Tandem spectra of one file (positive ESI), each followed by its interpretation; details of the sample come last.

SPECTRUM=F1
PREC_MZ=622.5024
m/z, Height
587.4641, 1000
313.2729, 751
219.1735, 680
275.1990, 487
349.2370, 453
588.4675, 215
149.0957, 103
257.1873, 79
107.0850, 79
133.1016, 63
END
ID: Tentative composition C37H68NO6+. RT = 16.9 min.
Peak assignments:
m/z 107.0850 C8H11+
m/z 149.0957 C10H13O+
m/z 219.1735 C15H23O+
m/z 275.1990 C18H27O2+
m/z 313.2729 C19H37O3+
m/z 349.2370 C21H33O4+
m/z 587.4641 C37H63O5+ loss of H2O + NH3

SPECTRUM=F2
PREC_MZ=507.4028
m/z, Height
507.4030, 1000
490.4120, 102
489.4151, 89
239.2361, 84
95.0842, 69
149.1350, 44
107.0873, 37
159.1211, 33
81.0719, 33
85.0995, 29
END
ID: Tentative composition C31H55O5+. A better scan would help confirm this. RT = 16.8 min

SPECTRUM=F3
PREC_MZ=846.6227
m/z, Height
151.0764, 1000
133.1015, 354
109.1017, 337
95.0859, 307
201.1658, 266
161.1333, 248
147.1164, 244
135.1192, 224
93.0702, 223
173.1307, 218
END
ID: Low-mass fragments fit 147.1164 C11H15+, 109.1017 C8H13+, 95.0859 C7H11+, 93.0702 C7H9+. No formula scored well. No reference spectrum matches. RT = 16.6 min

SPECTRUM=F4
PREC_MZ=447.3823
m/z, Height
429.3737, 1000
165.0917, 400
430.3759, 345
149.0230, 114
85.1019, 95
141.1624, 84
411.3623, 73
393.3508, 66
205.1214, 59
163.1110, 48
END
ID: [M+H]+ of C29H50O3; a weak lead is Tocopherylquinone, CC1=C(C)C(=O)C(CCC(C)(O)CCCC(C)CCCC(C)CCCC(C)C)=C(C)C1=O or something close to it. Likely class: Prenol lipids. RT = 16.5 min.
Peak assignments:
m/z 85.1019 C6H13+
m/z 141.1624 C10H21+
m/z 163.1110 C11H15O+
m/z 205.1214 C13H17O2+
m/z 393.3508 C29H45+ loss of 3 H2O
m/z 411.3623 C29H47O+ loss of 2 H2O
m/z 429.3737 C29H49O2+ loss of H2O
Chance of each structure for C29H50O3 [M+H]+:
Tocopherylquinone, CC1=C(C)C(=O)C(CCC(C)(O)CCCC(C)CCCC(C)CCCC(C)C)=C(C)C1=O: 0.54
Cc1c(O)c(C)c2c(c1CO)OC(C)(CCCC(C)CCCC(C)CCCC(C)C)CC2: 0.08
Cc1c(C)c2c(c(C)c1O)CCC(C)(CCCC(C)CCCC(C)CCCC(C)(C)O)O2: 0.07
13-hydroxy-alpha-tocopherol, Cc1c(C)c2c(c(C)c1O)CCC(C)(CCCC(C)CCCC(C)CCCC(C)CO)O2: 0.03
none of these: 0.28

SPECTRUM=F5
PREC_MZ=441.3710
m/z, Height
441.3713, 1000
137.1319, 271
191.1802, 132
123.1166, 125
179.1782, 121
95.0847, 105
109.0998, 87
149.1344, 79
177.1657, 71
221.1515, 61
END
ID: Composition C30H49O2+; not identified further. Likely class: Prenol lipids. A better scan would help confirm this. RT = 16.3 min.
Peak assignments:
m/z 95.0847 C7H11+
m/z 109.0998 C8H13+
m/z 123.1166 C9H15+
m/z 137.1319 C10H17+
m/z 179.1782 C13H23+
m/z 221.1515 C14H21O2+
m/z 441.3713 C30H49O2+ (precursor)

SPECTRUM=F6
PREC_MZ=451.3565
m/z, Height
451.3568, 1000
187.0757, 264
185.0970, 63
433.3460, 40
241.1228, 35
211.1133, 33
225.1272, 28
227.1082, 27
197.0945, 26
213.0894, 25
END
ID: [M+H]+ of C31H46O2; a weak lead is Phylloquinone, CC(=CCC1=C(C)C(=O)c2ccccc2C1=O)CCCC(C)CCCC(C)CCCC(C)C or something close to it. Likely class: Prenol lipids. RT = 16.5 min.
Peak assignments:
m/z 187.0757 C12H11O2+
m/z 197.0945 C14H13O+
m/z 213.0894 C14H13O2+
m/z 225.1272 C16H17O+
m/z 241.1228 C16H17O2+
m/z 433.3460 C31H45O+ loss of H2O
m/z 451.3568 C31H47O2+ (precursor)
Chance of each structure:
Phylloquinone, CC(=CCC1=C(C)C(=O)c2ccccc2C1=O)CCCC(C)CCCC(C)CCCC(C)C as [M+H]+: 0.24
Cc1c2c(c3ccccc3c1O)OC(C)(CCCC(C)CCCC(C)CCCC(C)C)C=C2 as [M+H]+: 0.12
2-Hydroxy-vitamin K, CC(=CCC1C(=O)c2ccccc2C(=O)C1(C)O)CCCC(C)CCCC(C)CCCC(C)C as [M+H-H2O]+: 0.04
3-hydroxy-2-methyl-3-phytyl-2,3-dihydro-1,4-naphthoquinone, CC(=CCC1(O)C(=O)c2ccccc2C(=O)C1C)CCCC(C)CCCC(C)CCCC(C)C as [M+H-H2O]+: 0.03
none of these: 0.57

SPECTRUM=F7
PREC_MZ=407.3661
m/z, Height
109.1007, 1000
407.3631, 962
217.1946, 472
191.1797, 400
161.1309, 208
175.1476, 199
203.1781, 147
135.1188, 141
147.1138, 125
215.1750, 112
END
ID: C30H47+; most likely C30H50O2 as [M+H-2H2O]+. No structure assigned. A better scan would help confirm this. RT = 16.9 min.
Peak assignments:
m/z 109.1007 C8H13+
m/z 161.1309 C12H17+
m/z 175.1476 C13H19+
m/z 191.1797 C14H23+
m/z 203.1781 C15H23+
m/z 217.1946 C16H25+
m/z 407.3631 C30H47+ (precursor)

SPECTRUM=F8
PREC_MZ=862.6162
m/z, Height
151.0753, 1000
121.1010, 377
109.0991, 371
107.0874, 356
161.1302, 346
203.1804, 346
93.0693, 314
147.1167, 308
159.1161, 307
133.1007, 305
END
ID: Low-mass fragments fit 159.1161 C12H15+, 147.1167 C11H15+, 93.0693 C7H9+. No formula scored well. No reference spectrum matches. RT = 16.3 min

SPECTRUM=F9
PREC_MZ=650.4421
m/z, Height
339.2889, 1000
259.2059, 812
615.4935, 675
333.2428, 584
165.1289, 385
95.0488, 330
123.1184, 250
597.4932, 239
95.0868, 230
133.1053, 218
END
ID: No formula scored well. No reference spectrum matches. RT = 16.6 min

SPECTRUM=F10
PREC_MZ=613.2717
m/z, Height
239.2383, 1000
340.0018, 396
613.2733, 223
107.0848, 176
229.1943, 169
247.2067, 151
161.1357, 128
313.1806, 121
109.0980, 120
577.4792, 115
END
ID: Low-mass fragments fit 107.0848 C8H11+. No formula scored well. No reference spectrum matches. RT = 16.6 min

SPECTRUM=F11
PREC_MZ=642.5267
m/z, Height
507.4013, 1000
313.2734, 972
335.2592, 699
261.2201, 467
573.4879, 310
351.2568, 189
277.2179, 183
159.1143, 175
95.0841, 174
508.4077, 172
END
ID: Tentative composition C37H72NO7+. A better scan would help confirm this. RT = 16.8 min

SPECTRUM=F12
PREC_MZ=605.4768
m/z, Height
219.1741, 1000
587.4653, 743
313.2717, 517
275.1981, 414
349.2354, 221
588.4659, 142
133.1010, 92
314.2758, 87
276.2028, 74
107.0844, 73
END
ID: Tentative composition C37H65O6+. RT = 16.8 min.
Peak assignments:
m/z 107.0844 C8H11+
m/z 219.1741 C15H23O+
m/z 275.1981 C18H27O2+
m/z 313.2717 C19H37O3+
m/z 349.2354 C21H33O4+
m/z 587.4653 C37H63O5+ loss of H2O

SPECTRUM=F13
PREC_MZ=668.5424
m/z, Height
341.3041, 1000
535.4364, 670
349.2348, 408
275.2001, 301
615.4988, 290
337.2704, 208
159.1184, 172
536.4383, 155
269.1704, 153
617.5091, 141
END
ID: Tentative composition C39H74NO7+. RT = 16.7 min.
Peak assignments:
m/z 275.2001 C18H27O2+
m/z 337.2704 C21H37O3+
m/z 341.3041 C21H41O3+
m/z 349.2348 C21H33O4+
m/z 615.4988 C39H67O5+ loss of 2 H2O + NH3

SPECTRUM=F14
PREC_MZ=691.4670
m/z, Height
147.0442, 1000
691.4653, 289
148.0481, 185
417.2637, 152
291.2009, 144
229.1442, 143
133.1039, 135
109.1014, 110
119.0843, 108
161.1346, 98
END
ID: Tentative composition C42H63N2O6+. RT = 16.6 min.
Peak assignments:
m/z 109.1014 C8H13+
m/z 119.0843 C9H11+
m/z 147.0442 C9H7O2+
m/z 229.1442 C15H19NO+•
m/z 417.2637 C25H37O5+
m/z 691.4653 C42H63N2O6+ (precursor)

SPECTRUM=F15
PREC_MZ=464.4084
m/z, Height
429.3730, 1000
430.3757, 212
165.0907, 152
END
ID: Tentative composition C29H54NO3+. Another ion of the same compound would help confirm this. RT = 16.5 min.
Peak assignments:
m/z 165.0907 C10H13O2+
m/z 429.3730 C29H49O2+ loss of H2O + NH3

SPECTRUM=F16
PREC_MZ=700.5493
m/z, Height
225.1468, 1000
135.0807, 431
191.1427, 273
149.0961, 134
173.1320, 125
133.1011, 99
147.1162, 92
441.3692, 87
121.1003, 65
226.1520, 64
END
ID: Tentative composition C43H74NO6+. RT = 16.9 min.
Peak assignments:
m/z 135.0807 C9H11O+
m/z 147.1162 C11H15+
m/z 149.0961 C10H13O+
m/z 173.1320 C13H17+
m/z 191.1427 C13H19O+
m/z 225.1468 C13H21O3+
m/z 441.3692 C30H49O2+

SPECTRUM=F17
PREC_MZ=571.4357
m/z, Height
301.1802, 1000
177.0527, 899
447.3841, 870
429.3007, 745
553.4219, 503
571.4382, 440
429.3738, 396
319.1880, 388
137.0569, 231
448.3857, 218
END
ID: Precursor loses H2O to 553.4219. No formula scored well. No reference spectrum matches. RT = 16.5 min

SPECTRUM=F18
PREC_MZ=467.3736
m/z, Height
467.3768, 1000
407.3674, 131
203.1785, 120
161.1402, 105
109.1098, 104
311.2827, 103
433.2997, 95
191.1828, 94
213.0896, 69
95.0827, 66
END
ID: Low-mass fragments fit 161.1402 C6H17N4O+. No formula scored well. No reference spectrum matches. RT = 16.9 min

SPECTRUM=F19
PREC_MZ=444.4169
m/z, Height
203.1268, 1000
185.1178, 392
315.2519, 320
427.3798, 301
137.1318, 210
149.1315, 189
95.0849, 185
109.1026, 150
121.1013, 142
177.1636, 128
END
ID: Composition C30H54NO+; not identified further. A better scan would help confirm this. Much of the strong signal is not assigned to this ion. RT = 16.7 min

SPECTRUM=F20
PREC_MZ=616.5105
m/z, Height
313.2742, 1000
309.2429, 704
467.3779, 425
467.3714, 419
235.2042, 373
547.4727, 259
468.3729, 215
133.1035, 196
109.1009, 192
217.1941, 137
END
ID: Tentative composition C35H70NO7+. RT = 16.6 min.
Peak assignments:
m/z 109.1009 C8H13+
m/z 217.1941 C16H25+
m/z 235.2042 C16H27O+
m/z 309.2429 C19H33O3+
m/z 313.2742 C19H37O3+

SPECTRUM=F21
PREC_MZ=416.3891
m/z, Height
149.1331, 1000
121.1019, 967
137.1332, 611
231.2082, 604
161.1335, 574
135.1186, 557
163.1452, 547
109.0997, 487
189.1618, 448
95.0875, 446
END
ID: No formula scored well. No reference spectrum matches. RT = 16.5 min

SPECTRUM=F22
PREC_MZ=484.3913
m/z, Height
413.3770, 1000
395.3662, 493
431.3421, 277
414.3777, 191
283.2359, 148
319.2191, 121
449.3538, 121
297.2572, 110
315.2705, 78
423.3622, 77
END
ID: Tentative composition C29H55ClNO2+. RT = 16.7 min.
Peak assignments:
m/z 431.3421 C29H48Cl+ loss of 2 H2O + NH3
m/z 449.3538 C29H50ClO+ loss of H2O + NH3

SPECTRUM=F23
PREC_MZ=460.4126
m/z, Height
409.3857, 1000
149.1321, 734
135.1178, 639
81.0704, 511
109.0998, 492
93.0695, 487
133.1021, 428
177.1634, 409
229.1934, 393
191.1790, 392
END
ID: C30H54NO2+; most likely C30H50O2 as [M+NH4]+. No structure assigned. Likely class: Prenol lipids. RT = 16.6 min.
Peak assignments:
m/z 81.0704 C6H9+
m/z 93.0695 C7H9+
m/z 109.0998 C8H13+
m/z 149.1321 C11H17+
m/z 177.1634 C13H21+
m/z 191.1790 C14H23+
m/z 229.1934 C17H25+
Chance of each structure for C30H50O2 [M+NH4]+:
CC(C)=CCCC(C)=CCCC(C)=CCCC=C(C)CCC=C(C)CC=CC(C)(C)OO: 0.10
C=C(C)C(CCC(C)=CCCC(C)=CCCC=C(C)CCC=C(C)CCC=C(C)C)OO: 0.03
C=C(CCC=C(C)CCC=C(C)C)C(CCC=C(C)CCC=C(C)CCC=C(C)C)OO: 0.03
C=C(CCC=C(C)C)C(CCC(C)=CCCC=C(C)CCC=C(C)CCC=C(C)C)OO: 0.03
none of these: 0.81

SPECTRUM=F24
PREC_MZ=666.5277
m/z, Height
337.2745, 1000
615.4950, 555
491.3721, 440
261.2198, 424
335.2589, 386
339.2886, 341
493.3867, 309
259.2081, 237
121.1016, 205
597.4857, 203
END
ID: Tentative composition C39H72NO7+. RT = 16.3 min.
Peak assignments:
m/z 261.2198 C18H29O+
m/z 339.2886 C21H39O3+
m/z 491.3721 C30H51O5+
m/z 493.3867 C30H53O5+

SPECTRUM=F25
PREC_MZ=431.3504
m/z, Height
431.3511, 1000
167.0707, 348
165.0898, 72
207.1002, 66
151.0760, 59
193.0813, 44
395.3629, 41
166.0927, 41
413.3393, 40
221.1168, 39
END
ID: C28H47O3+; most likely C28H46O3 as [M+H]+. No structure assigned. RT = 16.8 min.
Peak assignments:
m/z 165.0898 C10H13O2+
m/z 167.0707 C9H11O3+
m/z 207.1002 C12H15O3+
m/z 221.1168 C13H17O3+
m/z 413.3393 C28H45O2+ loss of H2O
m/z 431.3511 C28H47O3+ (precursor)
Chance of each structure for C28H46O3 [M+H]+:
CC(=CCC1=C(O)C(C)=C(C)C(=O)C1=O)CCCC(C)CCCC(C)CCCC(C)C: 0.25
CC1=C(C)C2=C(CCC(C)(CCCC(C)CCCC(C)CCCC(C)C)O2)C(=O)C1=O: 0.19
2-hexadecyl-2,7,8-trimethyl-3,4-dihydrochromene-5,6-dione, CCCCCCCCCCCCCCCCC1(C)CCC2=C(O1)C(C)=C(C)C(=O)C2=O: 0.03
none of these: 0.53

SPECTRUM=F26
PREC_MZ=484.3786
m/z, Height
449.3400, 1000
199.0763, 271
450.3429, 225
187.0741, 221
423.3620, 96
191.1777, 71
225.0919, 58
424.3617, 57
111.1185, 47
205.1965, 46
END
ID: Tentative composition C31H50NO3+. A better scan would help confirm this. RT = 16.3 min.
Peak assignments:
m/z 187.0741 C12H11O2+
m/z 191.1777 C14H23+
m/z 423.3620 C30H47O+ loss of CH3NO2
m/z 449.3400 C31H45O2+ loss of H2O + NH3
Chance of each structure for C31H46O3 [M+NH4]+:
CC(=O)Oc1c(C)c(C)c2c(c1C)CCC(C)(CCC=C(C)CCC=C(C)CCC=C(C)C)O2: 0.44
CC(=O)Oc1c(C)c(C)c(O)c(CC=C(C)CCC=C(C)CCC=C(C)CCC=C(C)C)c1C: 0.03
none of these: 0.53

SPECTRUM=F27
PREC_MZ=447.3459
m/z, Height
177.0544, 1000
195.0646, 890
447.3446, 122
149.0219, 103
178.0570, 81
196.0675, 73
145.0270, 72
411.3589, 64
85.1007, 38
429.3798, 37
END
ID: C28H47O4+; most likely C28H46O4 as [M+H]+. No structure assigned. RT = 16.7 min.
Peak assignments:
m/z 145.0270 C9H5O2+
m/z 149.0219 C8H5O3+
m/z 177.0544 C10H9O3+
m/z 195.0646 C10H11O4+
m/z 447.3446 C28H47O4+ (precursor)
Chance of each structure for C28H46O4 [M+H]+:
octadecyl (E)-3-(4-hydroxy-3-methoxyphenyl)prop-2-enoate, CCCCCCCCCCCCCCCCCCOC(=O)C=Cc1ccc(O)c(OC)c1: 0.14
COc1cc(C=CC(=O)OCCCCCCCCCCCCCCCC(C)C)ccc1O: 0.08
none of these: 0.78

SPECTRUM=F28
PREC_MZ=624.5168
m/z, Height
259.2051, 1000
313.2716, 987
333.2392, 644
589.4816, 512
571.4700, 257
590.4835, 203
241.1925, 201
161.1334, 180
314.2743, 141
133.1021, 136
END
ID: Tentative composition C37H70NO6+. RT = 16.4 min.
Peak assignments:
m/z 259.2051 C18H27O+
m/z 313.2716 C19H37O3+
m/z 333.2392 C21H33O3+
m/z 571.4700 C37H63O4+ loss of 2 H2O + NH3
m/z 589.4816 C37H65O5+ loss of H2O + NH3

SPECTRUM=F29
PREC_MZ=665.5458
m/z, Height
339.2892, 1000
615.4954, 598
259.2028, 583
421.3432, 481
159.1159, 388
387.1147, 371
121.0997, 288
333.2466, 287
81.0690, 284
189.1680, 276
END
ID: Tentative composition C39H73N2O6+. Another ion of the same compound would help confirm this. RT = 16.6 min

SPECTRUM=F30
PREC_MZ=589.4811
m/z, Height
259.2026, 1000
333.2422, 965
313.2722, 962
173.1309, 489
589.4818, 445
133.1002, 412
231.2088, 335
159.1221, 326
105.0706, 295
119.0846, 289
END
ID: Composition C37H65O5+; not identified further. A better scan would help confirm this. Much of the strong signal is not assigned to this ion. RT = 16.4 min

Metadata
Source given for the study: eudicotyledons
MS platform: Maxis II q-TOF
Preparation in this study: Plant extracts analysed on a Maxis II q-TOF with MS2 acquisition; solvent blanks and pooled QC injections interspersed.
Data set: Various plant parts
